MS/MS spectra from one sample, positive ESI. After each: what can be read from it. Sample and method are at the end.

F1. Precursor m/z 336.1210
212.1092: 14; 242.1132: 10; 268.0946: 59 (C14H15NNaO3+); 269.0972: 30; 270.1024: 12; 287.1111: 13; 294.1005: 20; 295.1007: 14; 308.0891: 112 (C16H15NNaO4+); 309.0906: 21; 316.0827: 11; 317.0869: 10; 334.0996: 33; 336.1200: 999 (precursor)
ID: Tentatively Coumarin 314, CCOC(=O)c1cc2cc3c4c(c2oc1=O)CCCN4CCC3 (C18H19NO4, [M+Na]+). This ion alone may not settle the call. Confidence 0.56. Eluted at 352 s.

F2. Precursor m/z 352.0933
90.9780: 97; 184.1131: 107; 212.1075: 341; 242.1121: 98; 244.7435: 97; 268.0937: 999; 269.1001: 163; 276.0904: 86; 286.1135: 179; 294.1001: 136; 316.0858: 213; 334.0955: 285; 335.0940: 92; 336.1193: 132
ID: Tentative composition C18H19KNO4+. A better scan would help confirm this. Much of the strong signal is not assigned to this ion. Eluted at 355 s.

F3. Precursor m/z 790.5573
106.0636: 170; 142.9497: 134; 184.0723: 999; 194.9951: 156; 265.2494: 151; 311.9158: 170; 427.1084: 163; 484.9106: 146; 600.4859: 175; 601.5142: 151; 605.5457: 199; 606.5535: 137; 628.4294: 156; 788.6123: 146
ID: Tentative composition C42H81NO10P+. Eluted at 412 s.

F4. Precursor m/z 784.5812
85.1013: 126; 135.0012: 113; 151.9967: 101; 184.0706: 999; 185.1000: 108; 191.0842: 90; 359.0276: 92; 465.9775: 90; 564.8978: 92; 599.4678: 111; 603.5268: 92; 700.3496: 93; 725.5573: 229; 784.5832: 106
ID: Tentative composition C44H83NO8P+. Eluted at 413 s.

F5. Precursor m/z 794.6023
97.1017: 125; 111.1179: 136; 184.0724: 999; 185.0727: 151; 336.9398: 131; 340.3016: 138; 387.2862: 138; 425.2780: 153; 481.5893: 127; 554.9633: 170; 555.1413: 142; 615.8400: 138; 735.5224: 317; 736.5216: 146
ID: Tentative composition C46H85NO7P+. A better scan would help confirm this. Eluted at 423 s.

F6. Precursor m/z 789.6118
86.0964: 53 (C5H12N+); 184.0724: 999; 184.1103: 60 (C6H19NO3P+); 185.0751: 182; 474.4270: 56; 516.0694: 53; 603.5317: 79; 604.5417: 52; 605.5482: 60; 606.5414: 59; 608.5605: 55 (C38H74NO4+); 665.4481: 55; 725.5468: 79 (C42H78O7P+); 731.5032: 116
ID: C43H86N2O8P+; most likely C43H82NO8P as [M+NH4]+. No structure assigned. Likely class: Glycerophospholipids. Confidence 0.87. Eluted at 459 s.

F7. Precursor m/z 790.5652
85.0995: 41; 97.0978: 41; 184.0728: 999; 185.0757: 65; 543.5073: 41; 603.5344: 87; 605.5399: 82; 606.5568: 95; 731.4982: 75 (C41H73NaO7P+); 733.5023: 50; 788.6130: 110; 790.5622: 45
ID: Tentative composition C44H82NNaO7P+. This ion alone may not settle the call. Confidence 0.54. Eluted at 469 s.

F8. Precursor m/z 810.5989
146.9793: 217; 178.9930: 124; 184.0725: 999; 185.0820: 109 (C9H13O4+); 208.0141: 116; 313.2656: 109; 314.9991: 121; 349.9368: 106; 595.7557: 111; 603.5250: 114; 627.5289: 183; 628.5477: 112; 807.7003: 106; 810.5936: 249 (precursor)
ID: C46H85NO8P+; most likely C46H84NO8P as [M+H]+. No structure assigned. Likely class: Glycerophospholipids. Confidence 0.87. Eluted at 476 s.

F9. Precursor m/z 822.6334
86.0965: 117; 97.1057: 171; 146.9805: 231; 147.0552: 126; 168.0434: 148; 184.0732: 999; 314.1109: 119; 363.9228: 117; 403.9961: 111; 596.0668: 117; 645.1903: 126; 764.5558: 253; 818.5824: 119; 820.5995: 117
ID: Tentative composition C48H89NO7P+. Eluted at 480 s.

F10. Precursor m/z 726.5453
133.0969: 165; 164.0058: 202; 184.0722: 377; 308.2966: 205 (C20H38NO+); 337.2733: 999 (C21H37O3+); 338.2732: 209; 339.2894: 531 (C21H39O3+); 362.2802: 245 (C19H41NO3P+); 363.2791: 194; 390.2736: 236 (C24H38O4+•); 542.4926: 319 (C36H64NO2+); 585.5250: 585 (C39H69O3+); 586.5211: 237 (C38H68NO3+); 666.4883: 302 (C38H69NO6P+)
ID: Tentative composition C41H77NO7P+. Likely class: Glycerophospholipids. Confidence 0.86. Eluted at 507 s.

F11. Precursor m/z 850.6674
104.1114: 89; 137.1416: 78; 184.0719: 999; 250.9147: 73; 299.2566: 72 (C18H35O3+); 303.1760: 67 (C22H23O+); 601.5239: 71; 633.6129: 73; 648.0253: 86; 735.5262: 112; 790.5795: 115; 794.6005: 102 (C46H85NO7P+); 796.5372: 75; 807.9919: 102
ID: Probably PC O-42:5, C50H92NO7P, as [M+H]+. Confidence 0.75. Eluted at 511 s.

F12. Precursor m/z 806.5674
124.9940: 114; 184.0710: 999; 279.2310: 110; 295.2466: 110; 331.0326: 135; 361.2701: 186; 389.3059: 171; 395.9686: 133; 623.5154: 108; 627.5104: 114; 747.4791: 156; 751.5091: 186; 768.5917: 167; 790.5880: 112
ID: Tentative composition C46H81NO8P+. A better scan would help confirm this. Eluted at 513 s.

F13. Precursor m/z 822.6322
140.0719: 69; 184.0724: 999; 185.0684: 252 (C8H11NO4+•); 354.8591: 71; 399.8987: 66; 604.6635: 69; 635.5312: 61; 707.5077: 106; 753.5818: 67 (C44H82O7P+); 761.5534: 110; 764.5506: 76; 765.5779: 67 (C45H82O7P+); 768.5743: 74; 820.6301: 86
ID: Probably PC O-40:5, C48H88NO7P, as [M+H]+. A better scan would help confirm this. Confidence 0.74. Eluted at 521 s.

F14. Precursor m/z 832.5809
84.9731: 113; 184.0731: 999; 245.0546: 110; 312.1583: 121; 325.2747: 134 (C20H37O3+); 416.7777: 103; 550.3371: 118; 603.3052: 102; 638.4865: 113; 649.5107: 166; 672.5028: 166; 767.5509: 103; 770.5093: 105 (C45H73NO7P+); 832.5897: 201 (precursor)
ID: A weak lead: PC 40:7, C48H82NO8P, [M+H]+. Confidence 0.57. Eluted at 522 s.

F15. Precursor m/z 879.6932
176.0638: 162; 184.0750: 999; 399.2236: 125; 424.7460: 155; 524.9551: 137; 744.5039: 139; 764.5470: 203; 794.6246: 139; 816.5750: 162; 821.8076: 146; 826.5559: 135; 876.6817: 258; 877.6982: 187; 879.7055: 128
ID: Tentative composition C51H96N2O7P+. Eluted at 533 s.

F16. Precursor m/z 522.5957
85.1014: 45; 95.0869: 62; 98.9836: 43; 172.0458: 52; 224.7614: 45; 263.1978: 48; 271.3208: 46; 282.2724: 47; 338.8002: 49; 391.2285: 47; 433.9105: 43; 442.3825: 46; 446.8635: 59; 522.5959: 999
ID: Tentative composition C36H76N+. Eluted at 536 s.

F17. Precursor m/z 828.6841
162.9544: 81; 167.9765: 70; 184.0735: 999; 184.1046: 78; 239.2486: 69; 264.2698: 74 (C18H34N+); 439.9319: 69; 497.9070: 69; 507.1316: 79; 768.6022: 67; 770.5096: 89; 772.6057: 72; 774.4962: 68; 828.6774: 81 (precursor)
ID: Probably PC O-40:2, C48H94NO7P, as [M+H]+. Confidence 0.72. Eluted at 539 s.

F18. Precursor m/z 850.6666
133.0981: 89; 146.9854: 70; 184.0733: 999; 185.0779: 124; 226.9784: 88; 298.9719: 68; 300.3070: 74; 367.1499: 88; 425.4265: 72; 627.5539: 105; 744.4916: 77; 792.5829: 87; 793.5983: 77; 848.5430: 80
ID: Probably PC O-42:5, C50H92NO7P, as [M+H]+. Confidence 0.77. Eluted at 541 s.

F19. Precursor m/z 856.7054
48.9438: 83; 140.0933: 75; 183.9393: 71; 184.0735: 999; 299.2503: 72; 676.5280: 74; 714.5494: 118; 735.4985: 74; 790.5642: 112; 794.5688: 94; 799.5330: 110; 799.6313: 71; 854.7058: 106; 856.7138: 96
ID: A weak lead: PC O-42:3, C50H96NO7P, [M+H]+. The selected precursor is its M+2 isotope peak. Confidence 0.64. Eluted at 541 s.

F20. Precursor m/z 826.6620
105.1139: 54; 146.9803: 60; 147.1179: 56 (C11H15+); 184.0719: 999; 185.0755: 147; 305.9764: 107; 335.3293: 55 (C23H43O+); 361.2805: 55; 437.0301: 56; 764.6100: 62; 768.5820: 64; 769.5717: 65; 824.6540: 95; 826.6633: 73 (precursor)
ID: Tentative composition C48H93NO7P+. A better scan would help confirm this. Confidence 0.61. Eluted at 552 s.

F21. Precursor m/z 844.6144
120.9382: 102; 146.9821: 125 (C2H5NaO4P+); 147.1156: 98; 184.0731: 999; 394.2504: 100; 459.2615: 114; 517.1592: 92; 728.5133: 117; 731.4898: 131 (C40H71NNaO7P+•); 783.5375: 133; 788.5618: 121 (C44H80NNaO7P+); 790.5773: 147; 842.5901: 204; 844.6187: 117 (precursor)
ID: Tentative composition C48H88NNaO7P+. This ion alone may not settle the call. Confidence 0.78. Eluted at 553 s.

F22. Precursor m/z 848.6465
86.0964: 101 (C5H12N+); 104.1094: 96; 176.0688: 65; 184.0729: 999; 185.0730: 211; 241.9711: 67; 362.9182: 63; 670.4515: 76; 730.5035: 72; 764.5466: 75; 790.5648: 77; 791.5807: 110 (C46H82NO7P+•); 794.5923: 106 (C50H83O5P+•); 846.6389: 144
ID: A weak lead: PC O-42:6, C50H90NO7P, [M+H]+. A better scan would help confirm this. Confidence 0.69. Eluted at 558 s.

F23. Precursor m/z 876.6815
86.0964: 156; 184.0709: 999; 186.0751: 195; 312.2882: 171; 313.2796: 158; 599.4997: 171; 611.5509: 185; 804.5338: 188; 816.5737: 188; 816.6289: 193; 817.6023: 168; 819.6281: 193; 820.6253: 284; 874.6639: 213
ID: Tentative composition C52H95NO7P+. Eluted at 559 s.

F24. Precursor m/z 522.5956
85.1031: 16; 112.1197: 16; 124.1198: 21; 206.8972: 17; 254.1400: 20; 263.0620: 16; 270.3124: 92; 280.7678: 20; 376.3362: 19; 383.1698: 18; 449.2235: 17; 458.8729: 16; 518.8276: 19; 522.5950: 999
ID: Tentative composition C36H76N+. Eluted at 566 s.

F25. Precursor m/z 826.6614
112.8915: 58; 184.0720: 999; 184.1028: 183; 185.0760: 173; 284.9959: 62; 292.1296: 59 (C12H23NO5P+); 338.2770: 59; 572.5265: 60; 720.4420: 62; 756.5578: 66; 763.5522: 60; 768.5854: 182 (C44H83NO7P+); 770.5046: 67; 822.6511: 95
ID: A weak lead: PC O-40:3, C48H92NO7P, [M+H]+. A better scan would help confirm this. Confidence 0.63. Eluted at 574 s.

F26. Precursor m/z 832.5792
86.0983: 98; 146.9826: 173; 184.0723: 999; 184.1063: 110; 185.0817: 95 (C9H13O4+); 398.2587: 93; 647.5164: 109; 649.5200: 199; 706.4728: 140; 768.5963: 148; 773.5150: 133 (C45H74O8P+); 773.6103: 94; 830.5654: 126; 832.5751: 176 (precursor)
ID: A weak lead: PC 40:7, C48H82NO8P, [M+H]+. Confidence 0.68. Eluted at 575 s.

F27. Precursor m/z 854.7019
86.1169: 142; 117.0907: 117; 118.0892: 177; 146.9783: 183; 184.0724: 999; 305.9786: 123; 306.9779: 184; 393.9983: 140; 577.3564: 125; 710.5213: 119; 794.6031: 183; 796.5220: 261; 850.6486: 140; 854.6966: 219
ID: Tentative composition C50H97NO7P+. A better scan would help confirm this. Eluted at 583 s.

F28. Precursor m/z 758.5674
107.0488: 52 (C7H7O+); 146.9815: 114; 164.9985: 49; 184.0726: 999; 184.1119: 49 (C13H14N+); 185.0761: 49; 194.0225: 52; 361.2731: 51 (C23H37O3+); 363.2785: 49; 572.4723: 54; 695.4581: 66; 696.4638: 51; 754.5321: 85; 755.5443: 115
ID: Probably PC 34:2, C42H80NO8P, as [M+H]+. Confidence 0.81. Eluted at 584 s.

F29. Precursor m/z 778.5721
184.0722: 999; 184.0994: 152; 185.0742: 170; 186.0732: 107; 385.2699: 487 (C18H42O6P+); 386.2716: 155; 387.2942: 326 (C28H37N+•); 388.2968: 111; 389.3192: 124; 491.2544: 105; 639.5850: 114; 640.5659: 129 (C42H74NO3+); 721.4676: 219; 733.5008: 113
ID: Tentative composition C45H81NO7P+. Likely class: Glycerophospholipids. Confidence 0.76. Eluted at 590 s.

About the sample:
Acquired on: maXis
This injection: method: C18 reversed-phase, positive ESI, maXis qTOF; run type: pooled QC
Data set: Cross Sectional CF Sputum Samples
Repository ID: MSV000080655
